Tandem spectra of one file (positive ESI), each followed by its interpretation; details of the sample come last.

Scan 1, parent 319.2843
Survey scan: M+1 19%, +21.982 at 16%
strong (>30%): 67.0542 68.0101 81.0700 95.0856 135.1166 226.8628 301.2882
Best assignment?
Ion formula probably C18H39O4+. (p = 0.80). RT = 279 s Energy setting: 23.
Possible structures for C18H38O4 [M+H]+ (probability): octadecane-1,2,3,4-tetrol, CCCCCCCCCCCCCCC(O)C(O)C(O)CO, p=0.13; 13-methoxy-3,3,12,12-tetramethyltridecane-1,6,9-triol, COCC(C)(C)CCC(O)CCC(O)CCC(C)(C)CCO, p=0.03; none of these, p=0.84
Annotated peaks: 67.0542 C5H7+; 81.0700 C6H9+; 95.0856 C7H11+; 135.1166 C10H15+

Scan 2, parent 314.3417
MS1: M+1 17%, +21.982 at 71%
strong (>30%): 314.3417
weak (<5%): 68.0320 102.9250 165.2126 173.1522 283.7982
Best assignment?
Ion formula C20H44NO+; adduct and structure open. A better scan would help confirm this. RT = 280 s Energy setting: 23.

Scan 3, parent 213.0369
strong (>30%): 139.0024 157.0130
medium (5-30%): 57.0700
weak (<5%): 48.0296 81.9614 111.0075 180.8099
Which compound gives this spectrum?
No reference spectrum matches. Formula candidates: C7H10NaO6+ (81% of fragment height). The spectrum may be mixed. RT = 281 s Energy setting: 23.

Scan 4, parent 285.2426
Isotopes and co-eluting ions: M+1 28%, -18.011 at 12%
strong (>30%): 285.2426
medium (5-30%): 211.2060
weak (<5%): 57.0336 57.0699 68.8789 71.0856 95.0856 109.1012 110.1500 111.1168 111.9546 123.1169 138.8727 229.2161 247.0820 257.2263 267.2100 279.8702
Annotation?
Ion formula probably C17H33O3+. (p = 0.88). RT = 281 s Energy setting: 23.
Annotated peaks: 57.0336 C3H5O+; 57.0699 C4H9+; 71.0856 C5H11+; 95.0856 C7H11+; 109.1012 C8H13+; 111.1168 C8H15+; 123.1169 C9H15+; 211.2060 C14H27O+ (loss of C3H6O2); 229.2161 C14H29O2+ (loss of C3H4O); 285.2426 precursor

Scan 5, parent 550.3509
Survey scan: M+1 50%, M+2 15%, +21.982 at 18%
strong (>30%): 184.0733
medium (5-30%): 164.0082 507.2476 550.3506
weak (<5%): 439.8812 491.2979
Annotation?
Ion formula probably C27H53NO8P+. (p = 0.87). RT = 282 s Energy setting: 23.
Annotated peaks: 184.0733 C5H15NO4P+; 550.3506 precursor

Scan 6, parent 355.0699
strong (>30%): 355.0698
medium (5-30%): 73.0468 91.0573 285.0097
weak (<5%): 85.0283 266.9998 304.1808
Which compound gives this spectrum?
Reads as siloxane background ion. (p = 0.95). RT = 282 s Energy setting: 23.

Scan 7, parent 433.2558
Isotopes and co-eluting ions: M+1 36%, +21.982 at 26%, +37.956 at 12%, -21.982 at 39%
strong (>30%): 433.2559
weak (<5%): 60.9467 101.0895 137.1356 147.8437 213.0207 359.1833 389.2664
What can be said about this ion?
Ion formula probably C23H38NaO6+. (p = 0.68). RT = 283 s Energy setting: 23.
Possible structures for C23H38O6 [M+Na]+ (probability): C=C1C(=O)OC2C1C(OCC(C)C)C(=O)C(C)CCCC(C)(O)C2OCC(C)C, p=0.13; none of these, p=0.87
Annotated peaks: 359.1833 C19H28NaO5+ (loss of C4H10O); 389.2664 C22H38NaO4+ (loss of CO2); 433.2559 precursor

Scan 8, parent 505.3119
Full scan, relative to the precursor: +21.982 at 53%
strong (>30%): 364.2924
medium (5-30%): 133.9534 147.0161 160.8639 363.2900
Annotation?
Ion formula probably C25H47NO7P+. What was isolated is the M+1 isotope of that ion. RT = 283 s Energy setting: 23.

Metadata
Species: Homo sapiens
Mass spectrometer: Thermo Orbitrap Exploris 240
Sample: treatment: HCMV infection (TB40/E-GFP); strain: HFF-hTERT fibroblasts; time: 72 hours post infection; material: cultured fibroblast cells; chromatography: Reversed phase; Phenomenex Kinetex C18 (100 x 2.1mm,2.6um)
Dataset: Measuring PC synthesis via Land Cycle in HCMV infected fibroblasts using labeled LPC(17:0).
